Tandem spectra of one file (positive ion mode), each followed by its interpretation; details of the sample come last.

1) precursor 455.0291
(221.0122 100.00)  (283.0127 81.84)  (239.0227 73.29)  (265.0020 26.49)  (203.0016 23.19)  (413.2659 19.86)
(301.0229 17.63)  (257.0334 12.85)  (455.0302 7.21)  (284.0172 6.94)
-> Formula candidates: C18H15O12S+ (81% of fragment height). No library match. tR 1.4 min.

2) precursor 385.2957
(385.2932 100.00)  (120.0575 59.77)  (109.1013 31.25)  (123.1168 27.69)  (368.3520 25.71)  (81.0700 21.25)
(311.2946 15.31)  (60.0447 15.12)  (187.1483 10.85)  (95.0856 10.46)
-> Precursor loses C2H2O3 to 311.2946. Fragments with one fitting formula: 123.1168 C9H15+, 109.1013 C8H13+, 81.0700 C6H9+. No confident formula. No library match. tR 7.3 min.

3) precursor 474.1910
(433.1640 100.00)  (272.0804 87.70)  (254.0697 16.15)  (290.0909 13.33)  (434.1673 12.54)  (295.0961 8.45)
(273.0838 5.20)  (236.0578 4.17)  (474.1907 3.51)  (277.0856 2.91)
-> Formula candidates: C20H32N3O8S+ (89% of fragment height). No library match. tR 3.9 min.

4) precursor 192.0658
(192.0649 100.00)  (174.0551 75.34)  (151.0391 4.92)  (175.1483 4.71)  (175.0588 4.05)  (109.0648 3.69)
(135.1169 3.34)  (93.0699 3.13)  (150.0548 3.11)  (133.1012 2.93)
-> Precursor loses H2O to 174.0551. Best ion formula, uncertain: C10H10NO3+. This spectrum alone may not be enough to confirm it. (p = 0.84). tR 8.3 min.

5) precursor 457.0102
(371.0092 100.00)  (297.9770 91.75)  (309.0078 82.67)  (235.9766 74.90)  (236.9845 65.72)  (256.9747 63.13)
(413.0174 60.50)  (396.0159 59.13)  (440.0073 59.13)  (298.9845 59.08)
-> Precursor loses C3H2O3 to 371.0092. No confident formula. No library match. tR 1.3 min.

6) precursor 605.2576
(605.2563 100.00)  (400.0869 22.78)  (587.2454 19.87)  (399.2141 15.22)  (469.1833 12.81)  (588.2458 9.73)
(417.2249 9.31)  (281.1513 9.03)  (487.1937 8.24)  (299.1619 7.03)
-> Precursor loses C12H20O10 to 281.1513. Assigned ions: 587.2454 C29H40NaO11+, 487.1937 C24H32NaO9+, 469.1833 C24H30NaO8+, 417.2249 C22H34NaO6+, 399.2141 C22H32NaO5+, 281.1513 C17H22NaO2+. Ion C29H42NaO12+, likely [M+Na]+ of C29H42O12; structure open. (p = 0.99). tR 4.5 min.

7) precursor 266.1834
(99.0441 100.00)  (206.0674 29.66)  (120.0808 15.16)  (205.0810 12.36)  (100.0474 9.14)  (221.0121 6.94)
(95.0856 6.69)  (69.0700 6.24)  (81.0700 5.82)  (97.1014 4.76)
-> Fragments with one fitting formula: 99.0441 C5H7O2+, 95.0856 C7H11+, 69.0700 C5H9+. No confident formula. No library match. tR 1.5 min.

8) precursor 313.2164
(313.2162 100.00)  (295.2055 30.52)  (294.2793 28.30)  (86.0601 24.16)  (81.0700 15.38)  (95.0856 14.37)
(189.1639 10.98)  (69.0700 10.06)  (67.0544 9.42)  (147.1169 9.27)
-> Precursor loses H2O to 295.2055. Ion formula C21H29O2+; adduct and structure open. A better scan would help confirm this. (p = 0.97). tR 6.2 min.

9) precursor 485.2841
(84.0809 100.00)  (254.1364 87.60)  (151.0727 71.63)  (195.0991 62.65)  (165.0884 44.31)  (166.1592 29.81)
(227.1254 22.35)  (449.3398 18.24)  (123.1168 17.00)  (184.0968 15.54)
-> Fragments with one fitting formula: 166.1592 C11H20N+, 123.1168 C9H15+, 84.0809 C5H10N+. No confident formula. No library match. tR 3.2 min.

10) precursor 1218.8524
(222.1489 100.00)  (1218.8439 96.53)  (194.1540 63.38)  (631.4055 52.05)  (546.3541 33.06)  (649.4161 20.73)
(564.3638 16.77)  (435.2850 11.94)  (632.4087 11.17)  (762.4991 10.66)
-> No confident formula. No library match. tR 6.7 min.

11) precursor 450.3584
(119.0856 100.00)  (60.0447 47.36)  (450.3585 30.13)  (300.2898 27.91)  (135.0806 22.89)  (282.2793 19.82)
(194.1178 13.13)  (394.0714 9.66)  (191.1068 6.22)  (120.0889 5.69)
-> Best ion formula, uncertain: C27H48NO4+. This spectrum alone may not be enough to confirm it. (p = 0.61). tR 6.7 min.

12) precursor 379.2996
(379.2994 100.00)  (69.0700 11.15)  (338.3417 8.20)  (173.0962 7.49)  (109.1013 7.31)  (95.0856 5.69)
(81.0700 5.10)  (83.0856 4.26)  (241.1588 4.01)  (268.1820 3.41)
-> Ion formula C27H39O+; adduct and structure open. A better scan would help confirm this. (p = 0.90). tR 9.4 min.

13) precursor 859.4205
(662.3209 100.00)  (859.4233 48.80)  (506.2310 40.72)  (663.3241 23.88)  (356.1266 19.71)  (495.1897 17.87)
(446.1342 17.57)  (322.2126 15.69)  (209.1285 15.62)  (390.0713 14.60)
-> No confident formula. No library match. tR 5.8 min.

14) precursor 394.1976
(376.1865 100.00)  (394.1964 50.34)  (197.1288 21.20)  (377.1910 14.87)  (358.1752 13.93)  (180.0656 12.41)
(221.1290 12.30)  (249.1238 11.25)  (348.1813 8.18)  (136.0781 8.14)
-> Precursor loses H2O to 376.1865. Peaks explained: 376.1865 C19H26N3O5+, 358.1752 C19H24N3O4+, 197.1288 C10H17N2O2+. Best ion formula, uncertain: C19H28N3O6+. (p = 0.63). tR 3.8 min.

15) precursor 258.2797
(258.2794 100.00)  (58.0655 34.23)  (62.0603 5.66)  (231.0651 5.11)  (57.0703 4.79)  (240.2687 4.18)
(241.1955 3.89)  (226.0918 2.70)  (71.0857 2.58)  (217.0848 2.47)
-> Precursor loses H2O to 240.2687. Fragment formulas: 240.2687 C16H34N+, 71.0857 C5H11+, 62.0603 C2H8NO+, 58.0655 C3H8N+, 57.0703 C4H9+. Best ion formula, uncertain: C16H36NO+. (p = 0.80). tR 6.3 min.

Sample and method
Species: Alternaria
Acquired on: Q Exactive
This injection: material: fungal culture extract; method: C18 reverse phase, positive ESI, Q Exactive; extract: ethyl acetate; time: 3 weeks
Title: Chemical and Genetic Fungal Diversity
Accession: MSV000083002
